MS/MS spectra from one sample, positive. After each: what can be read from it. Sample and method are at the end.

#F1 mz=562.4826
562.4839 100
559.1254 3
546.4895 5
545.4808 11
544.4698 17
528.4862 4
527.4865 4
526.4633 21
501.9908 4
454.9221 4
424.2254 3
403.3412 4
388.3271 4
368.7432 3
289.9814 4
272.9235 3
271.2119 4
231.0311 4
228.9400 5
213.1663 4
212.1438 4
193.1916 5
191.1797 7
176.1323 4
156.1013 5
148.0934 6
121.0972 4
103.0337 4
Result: Composition C35H64NO4+; not identified further. tR 7.5 min.

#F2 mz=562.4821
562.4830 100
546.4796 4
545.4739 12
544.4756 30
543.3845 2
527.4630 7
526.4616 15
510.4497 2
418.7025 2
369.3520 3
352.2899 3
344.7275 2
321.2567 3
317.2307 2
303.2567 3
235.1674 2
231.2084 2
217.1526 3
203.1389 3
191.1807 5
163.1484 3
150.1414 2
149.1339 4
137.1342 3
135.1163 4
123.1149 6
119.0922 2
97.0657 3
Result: Ion formula probably C35H64NO4+. tR 7.6 min.

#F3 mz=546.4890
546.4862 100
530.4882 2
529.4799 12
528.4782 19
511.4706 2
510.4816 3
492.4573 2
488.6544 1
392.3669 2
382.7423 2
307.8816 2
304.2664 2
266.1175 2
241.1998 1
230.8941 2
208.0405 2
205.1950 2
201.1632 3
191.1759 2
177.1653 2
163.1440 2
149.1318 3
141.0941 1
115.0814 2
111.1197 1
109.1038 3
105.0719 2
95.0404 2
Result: Ion formula probably C35H64NO3+. tR 7.9 min.

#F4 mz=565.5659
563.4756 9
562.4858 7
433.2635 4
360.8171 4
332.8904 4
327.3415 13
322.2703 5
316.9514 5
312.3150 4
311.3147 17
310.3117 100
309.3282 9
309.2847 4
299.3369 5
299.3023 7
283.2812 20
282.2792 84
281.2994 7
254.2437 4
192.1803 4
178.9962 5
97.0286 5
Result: Composition C36H73N2O2+; not identified further. A better scan would help confirm this. tR 8.8 min.

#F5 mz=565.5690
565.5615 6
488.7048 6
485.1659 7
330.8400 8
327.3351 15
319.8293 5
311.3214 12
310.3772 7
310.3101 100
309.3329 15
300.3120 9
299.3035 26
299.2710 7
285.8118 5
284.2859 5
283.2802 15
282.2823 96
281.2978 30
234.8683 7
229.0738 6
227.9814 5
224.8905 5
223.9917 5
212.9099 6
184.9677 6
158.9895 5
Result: Composition C36H73N2O2+; not identified further. A better scan would help confirm this. tR 8.8 min.

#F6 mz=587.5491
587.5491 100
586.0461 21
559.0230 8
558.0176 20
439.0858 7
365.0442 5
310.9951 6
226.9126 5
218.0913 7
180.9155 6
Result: Ion formula probably C36H72N2NaO2+. Another ion of the same compound would help confirm this. tR 8.8 min.

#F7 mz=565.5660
563.4758 4
328.3392 10
327.3343 17
312.3167 6
311.3140 31
310.3093 92 C20H40NO+
309.3282 8
300.3053 7
299.3062 21 C18H39N2O+
283.2846 27
282.2782 100 C18H36NO+
281.2939 23 C18H37N2+
Result: [M+H]+ of C36H72N2O2; probably N-[2-(hexadecanoylamino)ethyl]octadecanamide, CCCCCCCCCCCCCCCCCC(=O)NCCNC(=O)CCCCCCCCCCCCCCC or a near isomer. Likely class: Fatty Acyls. A better scan would help confirm this. (p = 0.74). tR 9.0 min.
Candidates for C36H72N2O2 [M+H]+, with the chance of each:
N-[2-(hexadecanoylamino)ethyl]octadecanamide, CCCCCCCCCCCCCCCCCC(=O)NCCNC(=O)CCCCCCCCCCCCCCC (0.74)
other (0.26)

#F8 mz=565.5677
565.5670 6 C36H73N2O2+ (precursor)
328.3410 4
327.3325 17
311.3137 13
310.3101 100 C20H40NO+
309.3268 14 C20H41N2+
299.3074 15
283.2834 15
282.2801 71 C18H36NO+
281.2945 17 C18H37N2+
Result: [M+H]+ of C36H72N2O2; probably N-[2-(hexadecanoylamino)ethyl]octadecanamide, CCCCCCCCCCCCCCCCCC(=O)NCCNC(=O)CCCCCCCCCCCCCCC or a near isomer. Likely class: Fatty Acyls. A better scan would help confirm this. (p = 0.74). tR 9.0 min.
Candidates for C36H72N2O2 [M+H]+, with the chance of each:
N-[2-(hexadecanoylamino)ethyl]octadecanamide, CCCCCCCCCCCCCCCCCC(=O)NCCNC(=O)CCCCCCCCCCCCCCC (0.74)
other (0.26)

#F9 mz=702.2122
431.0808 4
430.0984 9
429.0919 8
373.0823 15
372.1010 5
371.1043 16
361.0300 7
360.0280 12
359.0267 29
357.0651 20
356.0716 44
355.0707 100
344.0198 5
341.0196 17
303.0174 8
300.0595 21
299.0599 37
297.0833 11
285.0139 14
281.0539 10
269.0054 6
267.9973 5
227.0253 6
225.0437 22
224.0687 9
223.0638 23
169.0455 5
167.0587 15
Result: Likely siloxane background ion. (p = 0.95). tR 9.3 min.

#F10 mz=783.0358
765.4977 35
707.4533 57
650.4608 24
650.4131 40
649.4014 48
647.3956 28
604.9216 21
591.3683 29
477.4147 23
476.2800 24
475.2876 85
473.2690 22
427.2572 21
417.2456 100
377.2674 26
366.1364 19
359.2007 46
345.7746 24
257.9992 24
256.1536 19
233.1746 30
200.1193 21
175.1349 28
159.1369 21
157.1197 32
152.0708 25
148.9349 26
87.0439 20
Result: Unassigned. tR 9.5 min.

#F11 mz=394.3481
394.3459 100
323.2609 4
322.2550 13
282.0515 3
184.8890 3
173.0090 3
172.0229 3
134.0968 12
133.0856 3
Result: Composition C28H44N+; not identified further. A better scan would help confirm this. tR 9.7 min.

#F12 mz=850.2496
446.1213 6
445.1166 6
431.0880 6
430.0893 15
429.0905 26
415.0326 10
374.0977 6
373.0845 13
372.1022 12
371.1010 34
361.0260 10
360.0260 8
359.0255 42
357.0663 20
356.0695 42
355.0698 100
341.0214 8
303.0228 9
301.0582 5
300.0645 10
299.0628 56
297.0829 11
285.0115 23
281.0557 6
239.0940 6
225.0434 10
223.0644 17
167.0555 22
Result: Likely siloxane background ion. (p = 0.95). tR 10.1 min.

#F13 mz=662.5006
662.5042 39 C40H64N5O3+ (precursor)
428.0035 6
409.0241 5
342.1867 8
337.0089 5
309.2680 5
281.1682 5
243.1033 5
190.9043 9
168.8923 6
159.0995 5
137.0642 7
136.0615 100 C5H6N5+
123.1192 5
Result: Ion C40H64N5O3+, likely [M+H]+ of C40H63N5O3; structure open. (p = 0.79). tR 10.2 min.
Candidates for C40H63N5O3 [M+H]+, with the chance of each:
adenosylhopane, CC(CCC1OC(n2cnc3c(N)ncnc32)C(O)C1O)C1CCC2(C)C1CCC1(C)C2CCC2C3(C)CCCC(C)(C)C3CCC21C (0.46)
CC(CCC1OC(n2cnc3c(N)ncnc32)C(O)C1O)C1CC2CCC3(C)C(CCC4C5(C)CCCC(C)(C)C5CCC43C)C2(C)C1 (0.22)
other (0.32)

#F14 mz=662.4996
662.5037 27
659.4952 5
137.0642 5
136.0611 100 C5H6N5+
Result: Ion C40H64N5O3+, likely [M+H]+ of C40H63N5O3; structure open. A better scan would help confirm this. (p = 0.74). tR 10.2 min.
Candidates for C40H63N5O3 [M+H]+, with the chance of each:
adenosylhopane, CC(CCC1OC(n2cnc3c(N)ncnc32)C(O)C1O)C1CCC2(C)C1CCC1(C)C2CCC2C3(C)CCCC(C)(C)C3CCC21C (0.33)
CC(CCC1OC(n2cnc3c(N)ncnc32)C(O)C1O)C1CC2CCC3(C)C(CCC4C5(C)CCCC(C)(C)C5CCC43C)C2(C)C1 (0.16)
other (0.51)

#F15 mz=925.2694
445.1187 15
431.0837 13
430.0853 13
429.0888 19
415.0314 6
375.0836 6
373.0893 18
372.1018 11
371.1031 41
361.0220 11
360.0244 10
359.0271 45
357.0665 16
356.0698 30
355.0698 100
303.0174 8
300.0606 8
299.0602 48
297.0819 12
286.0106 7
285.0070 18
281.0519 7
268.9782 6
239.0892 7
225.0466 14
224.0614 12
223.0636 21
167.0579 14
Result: Likely siloxane background ion. (p = 0.95). tR 10.5 min.

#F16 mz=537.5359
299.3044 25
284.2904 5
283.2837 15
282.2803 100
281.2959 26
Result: Composition C34H69N2O2+; not identified further. A better scan would help confirm this. tR 11.2 min.

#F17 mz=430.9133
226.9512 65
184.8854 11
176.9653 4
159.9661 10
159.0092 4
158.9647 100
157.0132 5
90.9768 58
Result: Likely salt cluster ion: C6H6O12Na7+. (p = 0.84). tR 12.1 min.

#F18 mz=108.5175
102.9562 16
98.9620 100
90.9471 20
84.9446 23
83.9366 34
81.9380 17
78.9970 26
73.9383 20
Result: Likely inorganic or metal-containing ion. (p = 0.80). tR 12.2 min.

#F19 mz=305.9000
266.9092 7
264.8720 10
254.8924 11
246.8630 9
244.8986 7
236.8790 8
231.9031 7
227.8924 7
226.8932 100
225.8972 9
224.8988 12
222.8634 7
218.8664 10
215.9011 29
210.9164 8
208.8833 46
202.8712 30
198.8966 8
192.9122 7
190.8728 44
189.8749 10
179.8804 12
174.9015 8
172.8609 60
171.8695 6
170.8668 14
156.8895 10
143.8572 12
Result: Likely inorganic or metal-containing ion. (p = 0.80). tR 12.3 min.

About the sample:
Acquired on: impact
Run type: blank
Method: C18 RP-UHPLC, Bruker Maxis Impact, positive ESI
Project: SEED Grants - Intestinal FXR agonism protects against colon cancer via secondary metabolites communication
